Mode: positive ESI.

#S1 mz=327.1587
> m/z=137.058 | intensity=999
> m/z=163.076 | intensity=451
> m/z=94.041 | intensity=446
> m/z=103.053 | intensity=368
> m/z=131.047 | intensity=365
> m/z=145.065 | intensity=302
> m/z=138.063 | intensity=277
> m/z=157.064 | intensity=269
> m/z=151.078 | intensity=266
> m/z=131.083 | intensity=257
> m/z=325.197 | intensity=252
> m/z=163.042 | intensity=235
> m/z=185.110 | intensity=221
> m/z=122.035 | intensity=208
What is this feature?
The ion is C20H23O4+. Much of the strong signal is not assigned to this ion. Observed at 3.3 min.

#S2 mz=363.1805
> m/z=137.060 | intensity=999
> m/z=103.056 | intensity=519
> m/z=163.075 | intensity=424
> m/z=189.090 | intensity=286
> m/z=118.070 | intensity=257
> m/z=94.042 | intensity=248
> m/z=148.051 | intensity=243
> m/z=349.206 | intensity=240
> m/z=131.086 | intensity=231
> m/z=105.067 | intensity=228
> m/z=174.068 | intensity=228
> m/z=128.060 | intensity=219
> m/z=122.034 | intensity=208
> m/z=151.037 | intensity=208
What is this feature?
Ion C20H27O6+, likely [M+H]+ of C20H26O6; structure open. Observed at 3.3 min.

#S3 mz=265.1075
> m/z=115.054 | intensity=999 | assignment=C9H7+
> m/z=190.060 | intensity=900
> m/z=128.062 | intensity=629 | assignment=C10H8+•
> m/z=117.069 | intensity=494 | assignment=C9H9+
> m/z=156.056 | intensity=457 | assignment=C11H8O+•
> m/z=173.059 | intensity=439 | assignment=C11H9O2+ (loss of C3H8O3)
> m/z=217.087 | intensity=385 | assignment=C13H13O3+ (loss of CH4O2)
> m/z=145.064 | intensity=296 | assignment=C10H9O+
> m/z=171.104 | intensity=261
> m/z=144.056 | intensity=260 | assignment=C10H8O+•
> m/z=103.053 | intensity=250
> m/z=147.042 | intensity=227
> m/z=116.055 | intensity=213
> m/z=155.057 | intensity=205
Identity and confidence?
Ion C14H17O5+, likely [M+H]+ of C14H16O5; structure open. Confidence 0.74. Observed at 3.3 min.
Structure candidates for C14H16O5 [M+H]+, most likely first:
COC(=O)C=CC=Cc1cc(OC)c(O)c(OC)c1 (0.10)
not listed (0.90)

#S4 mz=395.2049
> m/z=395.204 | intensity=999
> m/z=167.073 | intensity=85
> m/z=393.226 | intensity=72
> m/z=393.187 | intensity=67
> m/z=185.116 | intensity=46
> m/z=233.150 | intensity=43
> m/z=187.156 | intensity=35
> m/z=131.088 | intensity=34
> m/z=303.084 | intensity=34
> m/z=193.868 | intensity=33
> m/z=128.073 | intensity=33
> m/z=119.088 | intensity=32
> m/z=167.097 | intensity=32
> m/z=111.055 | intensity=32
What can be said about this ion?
Ion formula probably C19H32NaO7+. Another ion of the same compound would help confirm this. Observed at 3.4 min.

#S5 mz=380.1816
> m/z=248.139 | intensity=999 | assignment=C13H18N3O2+
> m/z=150.066 | intensity=455 | assignment=C7H8N3O+
> m/z=149.059 | intensity=202 | assignment=C9H9O2+
> m/z=249.146 | intensity=121 | assignment=C13H19N3O2+•
> m/z=121.065 | intensity=114 | assignment=C8H9O+
> m/z=148.046 | intensity=72
> m/z=250.141 | intensity=42 | assignment=C9H20N3O5+
> m/z=220.142 | intensity=41
> m/z=151.067 | intensity=39
> m/z=167.069 | intensity=36
> m/z=306.162 | intensity=33
> m/z=155.131 | intensity=32
> m/z=97.926 | intensity=31
What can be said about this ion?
Likely CCCCCC(=O)Cc1cnc2ccn(C3OC(CO)C(O)C3O)c(=O)n12 (C18H25N3O6, [M+H]+). Class: Pyrimidine nucleosides. Confidence 0.72. Observed at 3.4 min.
Structure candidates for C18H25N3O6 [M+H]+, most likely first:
CCCCCC(=O)Cc1cnc2ccn(C3OC(CO)C(O)C3O)c(=O)n12 (0.72)
not listed (0.28)

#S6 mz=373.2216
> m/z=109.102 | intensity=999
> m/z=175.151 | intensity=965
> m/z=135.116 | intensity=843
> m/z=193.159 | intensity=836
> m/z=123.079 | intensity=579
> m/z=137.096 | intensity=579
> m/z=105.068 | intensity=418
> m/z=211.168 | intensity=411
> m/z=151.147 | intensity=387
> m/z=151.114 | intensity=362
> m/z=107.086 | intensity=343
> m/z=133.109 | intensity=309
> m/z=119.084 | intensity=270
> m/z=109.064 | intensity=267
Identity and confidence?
Ion C19H33O7+, likely [M+H]+ of C19H32O7; structure open. Observed at 3.4 min.

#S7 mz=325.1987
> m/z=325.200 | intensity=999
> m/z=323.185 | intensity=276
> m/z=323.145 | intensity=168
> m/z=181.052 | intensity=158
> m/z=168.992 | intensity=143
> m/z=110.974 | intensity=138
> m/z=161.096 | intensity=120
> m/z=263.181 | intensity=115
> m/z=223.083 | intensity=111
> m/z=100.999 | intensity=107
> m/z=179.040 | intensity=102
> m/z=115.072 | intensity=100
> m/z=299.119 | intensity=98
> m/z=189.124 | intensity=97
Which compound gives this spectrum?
Ion formula probably C16H30NaO5+. Observed at 3.5 min.

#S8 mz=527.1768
> m/z=181.050 | intensity=999 | assignment=C9H9O4+
> m/z=153.054 | intensity=194 | assignment=C8H9O3+
> m/z=185.080 | intensity=108 | assignment=C9H13O4+
> m/z=154.063 | intensity=91
> m/z=182.053 | intensity=89
> m/z=125.060 | intensity=70 | assignment=C7H9O2+
> m/z=325.090 | intensity=55 | assignment=C15H17O8+
> m/z=140.045 | intensity=45
> m/z=110.035 | intensity=38
> m/z=155.070 | intensity=32
What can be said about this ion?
[M+H]+ of C24H30O13; a weak lead is COc1cc(C(=O)OCC2OC(Oc3cc(OC)c(OC)c(OC)c3)C(O)C(O)C2O)cc(OC)c1O or something close to it. Class: Tannins. Confidence 0.53. Observed at 3.5 min.
Structure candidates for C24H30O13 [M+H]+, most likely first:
COc1cc(C(=O)OCC2OC(Oc3cc(OC)c(OC)c(OC)c3)C(O)C(O)C2O)cc(OC)c1O (0.12)
COc1cc(OC)c(OC2OC(COC(=O)c3cc(OC)c(O)c(OC)c3)C(O)C(O)C2O)c(OC)c1 (in silico) (0.04)
not listed (0.84)

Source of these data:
Species named by the depositors: Homo sapiens
MS platform: maXis
Preparation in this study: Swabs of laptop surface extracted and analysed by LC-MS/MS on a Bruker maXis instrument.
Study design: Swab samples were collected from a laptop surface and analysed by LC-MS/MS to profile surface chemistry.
Setting: laptop surface
Material: laptop surface swab
Dataset: laptop v3
Keywords: Laptop
